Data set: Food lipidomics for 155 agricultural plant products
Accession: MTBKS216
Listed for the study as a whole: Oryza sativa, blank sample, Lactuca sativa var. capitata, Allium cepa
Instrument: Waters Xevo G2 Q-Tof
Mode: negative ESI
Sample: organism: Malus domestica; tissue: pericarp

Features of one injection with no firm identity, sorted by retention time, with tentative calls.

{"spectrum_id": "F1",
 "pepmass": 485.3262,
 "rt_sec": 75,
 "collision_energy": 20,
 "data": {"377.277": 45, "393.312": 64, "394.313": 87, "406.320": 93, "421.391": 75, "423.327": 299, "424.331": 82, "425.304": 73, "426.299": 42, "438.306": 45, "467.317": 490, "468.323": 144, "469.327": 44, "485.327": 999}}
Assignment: Tentative composition C30H45O5-.
Peak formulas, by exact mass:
- 485.327 precursor
- 467.317 C30H43O4-
- 425.304 C28H41O3-
- 423.327 C29H43O2-

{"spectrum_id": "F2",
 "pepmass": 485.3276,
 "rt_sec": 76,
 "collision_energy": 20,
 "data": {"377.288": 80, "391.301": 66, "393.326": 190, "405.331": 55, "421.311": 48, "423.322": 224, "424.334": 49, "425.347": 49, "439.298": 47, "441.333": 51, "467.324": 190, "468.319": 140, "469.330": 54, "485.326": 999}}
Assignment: The ion is C30H45O5-. A better scan would help confirm this.

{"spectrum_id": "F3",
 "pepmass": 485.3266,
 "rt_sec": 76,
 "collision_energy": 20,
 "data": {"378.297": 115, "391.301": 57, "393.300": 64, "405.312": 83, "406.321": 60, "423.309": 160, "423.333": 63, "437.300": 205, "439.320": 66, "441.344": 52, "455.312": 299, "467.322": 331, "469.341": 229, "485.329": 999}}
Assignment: The ion is C30H45O5-.

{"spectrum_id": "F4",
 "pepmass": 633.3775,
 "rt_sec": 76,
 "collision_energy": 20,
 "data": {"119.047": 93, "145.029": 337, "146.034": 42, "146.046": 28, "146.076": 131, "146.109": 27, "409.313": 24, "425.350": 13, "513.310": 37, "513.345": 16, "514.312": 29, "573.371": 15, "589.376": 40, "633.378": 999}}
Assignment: The ion is C39H53O7-. A better scan would help confirm this.

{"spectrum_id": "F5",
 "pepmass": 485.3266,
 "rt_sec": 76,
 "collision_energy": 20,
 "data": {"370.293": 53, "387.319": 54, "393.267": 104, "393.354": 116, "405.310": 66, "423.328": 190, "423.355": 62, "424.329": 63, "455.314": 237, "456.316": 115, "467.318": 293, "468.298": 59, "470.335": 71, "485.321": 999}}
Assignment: Mass differences fit NH3 to 468.298, H2O to 467.318. No confident formula. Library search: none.

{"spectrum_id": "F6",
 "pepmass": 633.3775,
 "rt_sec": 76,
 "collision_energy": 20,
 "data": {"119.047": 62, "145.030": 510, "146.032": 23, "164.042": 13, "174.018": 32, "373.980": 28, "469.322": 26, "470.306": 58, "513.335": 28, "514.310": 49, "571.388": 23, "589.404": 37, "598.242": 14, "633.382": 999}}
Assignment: Likely formula C39H54O7 ([M-H]-, ion C39H53O7-).
Peak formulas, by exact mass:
- 633.382 precursor
- 513.335 C35H45O3-
- 469.322 C26H45O7-
- 145.030 C9H5O2-

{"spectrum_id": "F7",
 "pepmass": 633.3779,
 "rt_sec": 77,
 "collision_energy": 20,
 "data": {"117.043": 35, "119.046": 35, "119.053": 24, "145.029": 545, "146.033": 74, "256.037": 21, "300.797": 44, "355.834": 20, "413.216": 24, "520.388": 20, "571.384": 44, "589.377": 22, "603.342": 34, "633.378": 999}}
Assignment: Likely formula C39H54O7 ([M-H]-, ion C39H53O7-).
Peak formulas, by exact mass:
- 633.378 precursor
- 571.384 C38H51O4-
- 413.216 C28H29O3-
- 145.029 C9H5O2-

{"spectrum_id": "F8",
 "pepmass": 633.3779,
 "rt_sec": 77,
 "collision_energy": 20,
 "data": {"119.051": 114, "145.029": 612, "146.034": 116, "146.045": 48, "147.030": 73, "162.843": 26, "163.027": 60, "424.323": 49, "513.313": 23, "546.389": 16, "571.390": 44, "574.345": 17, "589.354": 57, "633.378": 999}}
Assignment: Tentative composition C39H53O7-.
Candidates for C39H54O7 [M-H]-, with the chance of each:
- 3-O-Coumaroylarjunolic acid, CC1(C)CCC2(C(=O)O)CCC3(C)C(=CCC4C5(C)CC(O)C(OC(=O)C=Cc6ccc(O)cc6)C(C)(CO)C5CCC43C)C2C1 (0.11)
- none of these (0.89)
Peak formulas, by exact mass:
- 633.378 precursor
- 589.354 C37H49O6-
- 147.030 C5H7O5-
- 145.029 C9H5O2-
- 119.051 C8H7O-

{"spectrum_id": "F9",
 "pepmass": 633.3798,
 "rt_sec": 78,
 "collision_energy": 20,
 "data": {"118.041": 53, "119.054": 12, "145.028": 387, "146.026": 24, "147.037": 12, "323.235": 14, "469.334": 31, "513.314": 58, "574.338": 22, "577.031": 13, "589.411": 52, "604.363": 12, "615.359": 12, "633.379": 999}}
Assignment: Likely formula C39H54O7 ([M-H]-, ion C39H53O7-).

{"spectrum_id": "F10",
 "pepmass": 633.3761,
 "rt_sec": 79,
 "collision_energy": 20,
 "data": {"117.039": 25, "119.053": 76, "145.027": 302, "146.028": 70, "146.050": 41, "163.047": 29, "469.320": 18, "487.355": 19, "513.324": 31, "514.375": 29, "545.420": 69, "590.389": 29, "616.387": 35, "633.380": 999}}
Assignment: The ion is C39H53O7-. A better scan would help confirm this.

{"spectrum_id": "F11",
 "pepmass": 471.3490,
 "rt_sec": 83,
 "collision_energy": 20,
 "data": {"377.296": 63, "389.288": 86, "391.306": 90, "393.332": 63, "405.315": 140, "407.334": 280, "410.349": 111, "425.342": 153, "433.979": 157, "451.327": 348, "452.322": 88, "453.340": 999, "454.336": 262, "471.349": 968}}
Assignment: The ion is C30H47O4-. Class: Prenol lipids. A better scan would help confirm this.
Peak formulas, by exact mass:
- 471.349 precursor
- 453.340 C30H45O3-
- 425.342 C29H45O2-
- 407.334 C29H43O-
- 405.315 C29H41O-
- 389.288 C28H37O-

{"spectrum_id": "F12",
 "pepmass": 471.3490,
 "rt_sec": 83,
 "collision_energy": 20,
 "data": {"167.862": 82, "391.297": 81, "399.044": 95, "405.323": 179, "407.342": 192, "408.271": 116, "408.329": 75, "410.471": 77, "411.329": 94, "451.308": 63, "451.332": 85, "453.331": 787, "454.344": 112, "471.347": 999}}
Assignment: The ion is C30H47O4-. A better scan would help confirm this. Much of the strong signal is not assigned to this ion.

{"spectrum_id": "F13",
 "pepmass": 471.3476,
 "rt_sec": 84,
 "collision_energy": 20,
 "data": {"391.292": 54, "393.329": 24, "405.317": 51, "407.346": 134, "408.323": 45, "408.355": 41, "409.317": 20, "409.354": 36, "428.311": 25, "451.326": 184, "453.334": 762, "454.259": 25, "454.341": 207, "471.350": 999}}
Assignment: The ion is C30H47O4-. Class: Prenol lipids. A better scan would help confirm this.
Peak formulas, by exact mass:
- 471.350 precursor
- 453.334 C30H45O3-
- 405.317 C29H41O-

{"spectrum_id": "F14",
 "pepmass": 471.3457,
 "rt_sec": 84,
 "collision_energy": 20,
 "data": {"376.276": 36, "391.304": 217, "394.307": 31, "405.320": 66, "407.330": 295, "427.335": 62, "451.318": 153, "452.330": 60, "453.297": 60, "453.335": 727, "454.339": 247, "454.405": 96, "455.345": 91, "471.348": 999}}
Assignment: The ion is C30H47O4-. A better scan would help confirm this.
Peak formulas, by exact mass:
- 471.348 precursor
- 453.335 C30H45O3-
- 407.330 C29H43O-
- 405.320 C29H41O-
- 391.304 C28H39O-

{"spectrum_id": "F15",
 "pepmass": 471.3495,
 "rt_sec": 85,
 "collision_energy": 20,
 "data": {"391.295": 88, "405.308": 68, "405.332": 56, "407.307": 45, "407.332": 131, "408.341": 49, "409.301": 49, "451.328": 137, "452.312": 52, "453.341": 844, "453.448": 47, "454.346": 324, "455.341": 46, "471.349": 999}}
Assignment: The ion is C30H47O4-. Class: Prenol lipids. A better scan would help confirm this.
Peak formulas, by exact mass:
- 471.349 precursor
- 453.341 C30H45O3-
- 407.332 C29H43O-

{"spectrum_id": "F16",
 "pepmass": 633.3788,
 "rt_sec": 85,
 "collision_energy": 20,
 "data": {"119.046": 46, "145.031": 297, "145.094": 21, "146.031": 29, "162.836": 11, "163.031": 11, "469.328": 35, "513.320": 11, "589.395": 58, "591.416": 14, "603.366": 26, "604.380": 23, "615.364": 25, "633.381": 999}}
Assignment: Likely formula C39H54O7 ([M-H]-, ion C39H53O7-).
Peak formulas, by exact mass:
- 633.381 precursor
- 615.364 C39H51O6-
- 603.366 C38H51O6-
- 589.395 C38H53O5-
- 469.328 C30H45O4-
- 145.031 C9H5O2-

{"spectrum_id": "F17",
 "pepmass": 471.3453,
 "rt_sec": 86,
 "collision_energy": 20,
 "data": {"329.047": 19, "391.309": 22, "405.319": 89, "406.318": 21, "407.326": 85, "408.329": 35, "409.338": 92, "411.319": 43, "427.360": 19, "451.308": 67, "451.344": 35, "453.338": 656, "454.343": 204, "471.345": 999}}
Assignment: Tentative composition C30H47O4-. Class: Prenol lipids.
Peak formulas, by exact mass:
- 471.345 precursor
- 453.338 C30H45O3-
- 405.319 C29H41O-

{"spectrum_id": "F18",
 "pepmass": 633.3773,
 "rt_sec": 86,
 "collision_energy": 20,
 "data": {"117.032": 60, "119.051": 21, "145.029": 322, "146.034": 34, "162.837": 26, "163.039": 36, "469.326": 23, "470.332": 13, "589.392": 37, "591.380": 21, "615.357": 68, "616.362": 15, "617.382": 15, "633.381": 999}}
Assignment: Likely formula C39H54O7 ([M-H]-, ion C39H53O7-). A better scan would help confirm this.
Candidates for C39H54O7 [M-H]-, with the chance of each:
- 3-O-Coumaroylarjunolic acid, CC1(C)CCC2(C(=O)O)CCC3(C)C(=CCC4C5(C)CC(O)C(OC(=O)C=Cc6ccc(O)cc6)C(C)(CO)C5CCC43C)C2C1 (0.13)
- 3-O-trans-p-coumaroyltormentic acid, CC1CCC2(C(=O)O)CCC3(C)C(=CCC4C5(C)CC(O)C(OC(=O)C=Cc6ccc(O)cc6)C(C)(C)C5CCC43C)C2C1(C)O (0.06)
- none of these (0.81)
Peak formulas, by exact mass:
- 633.381 precursor
- 589.392 C38H53O5-
- 163.039 C9H7O3-
- 145.029 C9H5O2-
- 119.051 C8H7O-

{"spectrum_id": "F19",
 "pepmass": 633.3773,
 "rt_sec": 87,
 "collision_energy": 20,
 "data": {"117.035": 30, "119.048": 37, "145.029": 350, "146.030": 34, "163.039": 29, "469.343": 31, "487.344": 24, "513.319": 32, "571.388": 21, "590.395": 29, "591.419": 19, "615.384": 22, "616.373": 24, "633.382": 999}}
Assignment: Likely formula C39H54O7 ([M-H]-, ion C39H53O7-). A better scan would help confirm this.
Candidates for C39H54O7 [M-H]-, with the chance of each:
- 3-O-trans-p-coumaroyltormentic acid, CC1CCC2(C(=O)O)CCC3(C)C(=CCC4C5(C)CC(O)C(OC(=O)C=Cc6ccc(O)cc6)C(C)(C)C5CCC43C)C2C1(C)O (0.12)
- 3-O-Coumaroylarjunolic acid, CC1(C)CCC2(C(=O)O)CCC3(C)C(=CCC4C5(C)CC(O)C(OC(=O)C=Cc6ccc(O)cc6)C(C)(CO)C5CCC43C)C2C1 (0.07)
- none of these (0.81)
Peak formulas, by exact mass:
- 633.382 precursor
- 163.039 C9H7O3-
- 145.029 C9H5O2-
- 117.035 C8H5O-

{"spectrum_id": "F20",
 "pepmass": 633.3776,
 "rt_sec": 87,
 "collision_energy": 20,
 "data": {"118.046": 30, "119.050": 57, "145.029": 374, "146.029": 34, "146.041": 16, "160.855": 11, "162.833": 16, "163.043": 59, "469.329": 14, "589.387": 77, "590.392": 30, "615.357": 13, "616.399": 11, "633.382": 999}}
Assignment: Likely formula C39H54O7 ([M-H]-, ion C39H53O7-). A better scan would help confirm this.
Candidates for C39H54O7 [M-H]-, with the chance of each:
- 3-O-trans-p-coumaroyltormentic acid, CC1CCC2(C(=O)O)CCC3(C)C(=CCC4C5(C)CC(O)C(OC(=O)C=Cc6ccc(O)cc6)C(C)(C)C5CCC43C)C2C1(C)O (0.21)
- 3-trans-p-Coumaroylrotundic acid, CC1CCC2(C(=O)O)CCC3(C)C(=CCC4C5(C)CCC(OC(=O)C=Cc6ccc(O)cc6)C(C)(CO)C5CCC43C)C2C1(C)O (0.03)
- CC12C=C3CC(=O)C4C(C)(COC(=O)C=Cc5ccc(O)cc5)C(O)CCC4(C)C3CCC1C1(C)CCC(O)C(C)(CO)C1CC2 (0.03)
- 3-O-Coumaroylarjunolic acid, CC1(C)CCC2(C(=O)O)CCC3(C)C(=CCC4C5(C)CC(O)C(OC(=O)C=Cc6ccc(O)cc6)C(C)(CO)C5CCC43C)C2C1 (0.03)
- none of these (0.70)
Peak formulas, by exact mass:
- 633.382 precursor
- 589.387 C38H53O5-
- 145.029 C9H5O2-
- 119.050 C8H7O-

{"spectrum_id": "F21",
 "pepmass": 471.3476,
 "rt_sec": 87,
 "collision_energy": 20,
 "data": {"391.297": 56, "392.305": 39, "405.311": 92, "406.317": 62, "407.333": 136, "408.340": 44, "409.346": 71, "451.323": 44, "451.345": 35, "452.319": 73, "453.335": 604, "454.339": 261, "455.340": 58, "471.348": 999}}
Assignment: The ion is C30H47O4-. A better scan would help confirm this.
Peak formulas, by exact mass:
- 471.348 precursor
- 453.335 C30H45O3-
- 409.346 C29H45O-
- 407.333 C29H43O-

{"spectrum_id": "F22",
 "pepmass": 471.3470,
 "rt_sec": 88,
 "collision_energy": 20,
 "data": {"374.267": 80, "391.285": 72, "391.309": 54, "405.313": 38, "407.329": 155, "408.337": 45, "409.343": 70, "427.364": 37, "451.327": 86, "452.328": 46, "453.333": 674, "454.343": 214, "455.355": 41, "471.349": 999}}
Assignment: The ion is C30H47O4-. A better scan would help confirm this.

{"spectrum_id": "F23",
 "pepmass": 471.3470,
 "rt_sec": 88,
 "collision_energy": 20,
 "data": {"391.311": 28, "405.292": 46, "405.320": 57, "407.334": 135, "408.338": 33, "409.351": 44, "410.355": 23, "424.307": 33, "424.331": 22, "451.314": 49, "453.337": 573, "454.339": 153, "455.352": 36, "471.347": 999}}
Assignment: The ion is C30H47O4-. A better scan would help confirm this.
Peak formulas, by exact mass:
- 471.347 precursor
- 453.337 C30H45O3-
- 409.351 C29H45O-
- 407.334 C29H43O-
- 405.320 C29H41O-

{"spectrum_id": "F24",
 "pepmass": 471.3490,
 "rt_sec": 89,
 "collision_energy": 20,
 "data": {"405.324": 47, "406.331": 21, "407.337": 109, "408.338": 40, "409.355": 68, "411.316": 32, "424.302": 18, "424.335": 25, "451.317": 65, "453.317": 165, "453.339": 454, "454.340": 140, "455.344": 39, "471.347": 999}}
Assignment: Tentative composition C30H47O4-.
Peak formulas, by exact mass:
- 471.347 precursor
- 453.339 C30H45O3-
- 407.337 C29H43O-

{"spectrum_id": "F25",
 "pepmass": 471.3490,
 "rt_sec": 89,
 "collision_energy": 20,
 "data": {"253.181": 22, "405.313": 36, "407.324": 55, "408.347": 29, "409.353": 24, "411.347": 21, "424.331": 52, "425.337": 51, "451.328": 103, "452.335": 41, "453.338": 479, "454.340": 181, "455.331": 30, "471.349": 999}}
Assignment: Tentative composition C30H47O4-. A better scan would help confirm this.
Peak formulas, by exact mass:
- 471.349 precursor
- 453.338 C30H45O3-
- 409.353 C29H45O-
- 253.181 C15H25O3-

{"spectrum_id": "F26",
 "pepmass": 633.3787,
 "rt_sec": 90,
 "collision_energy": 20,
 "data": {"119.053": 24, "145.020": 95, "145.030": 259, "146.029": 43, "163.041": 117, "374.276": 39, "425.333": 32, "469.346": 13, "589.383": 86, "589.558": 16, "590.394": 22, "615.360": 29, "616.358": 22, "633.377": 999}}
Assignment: Likely formula C39H54O7 ([M-H]-, ion C39H53O7-).
Candidates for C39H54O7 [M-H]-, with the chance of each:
- 3-O-trans-p-coumaroyltormentic acid, CC1CCC2(C(=O)O)CCC3(C)C(=CCC4C5(C)CC(O)C(OC(=O)C=Cc6ccc(O)cc6)C(C)(C)C5CCC43C)C2C1(C)O (0.15)
- 3-O-Coumaroylarjunolic acid, CC1(C)CCC2(C(=O)O)CCC3(C)C(=CCC4C5(C)CC(O)C(OC(=O)C=Cc6ccc(O)cc6)C(C)(CO)C5CCC43C)C2C1 (0.09)
- none of these (0.76)
Peak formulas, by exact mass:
- 633.377 precursor
- 469.346 C34H45O-
- 425.333 C25H45O5-
- 163.041 C9H7O3-
- 145.030 C9H5O2-

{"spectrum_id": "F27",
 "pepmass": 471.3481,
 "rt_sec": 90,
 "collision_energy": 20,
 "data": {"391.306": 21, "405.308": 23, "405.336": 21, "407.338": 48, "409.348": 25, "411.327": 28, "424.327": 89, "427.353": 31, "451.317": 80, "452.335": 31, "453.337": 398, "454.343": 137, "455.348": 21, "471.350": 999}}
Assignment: Tentative composition C30H47O4-.
Peak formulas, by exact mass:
- 471.350 precursor
- 453.337 C30H45O3-
- 411.327 C28H43O2-
- 409.348 C29H45O-
- 405.336 C26H45O3-
- 391.306 C28H39O-

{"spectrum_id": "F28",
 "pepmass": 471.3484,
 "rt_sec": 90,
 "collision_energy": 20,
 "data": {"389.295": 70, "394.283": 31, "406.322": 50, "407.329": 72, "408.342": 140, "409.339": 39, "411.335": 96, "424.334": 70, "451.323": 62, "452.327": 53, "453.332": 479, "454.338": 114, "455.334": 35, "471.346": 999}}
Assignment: Tentative composition C30H47O4-.

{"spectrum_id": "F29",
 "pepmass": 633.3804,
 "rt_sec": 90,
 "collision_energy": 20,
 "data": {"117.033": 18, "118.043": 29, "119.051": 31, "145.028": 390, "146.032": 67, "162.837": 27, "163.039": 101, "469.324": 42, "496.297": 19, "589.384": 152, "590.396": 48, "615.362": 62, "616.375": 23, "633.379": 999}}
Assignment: Tentative composition C39H53O7-.
Peak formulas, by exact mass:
- 633.379 precursor
- 163.039 C9H7O3-
- 145.028 C9H5O2-
- 119.051 C8H7O-
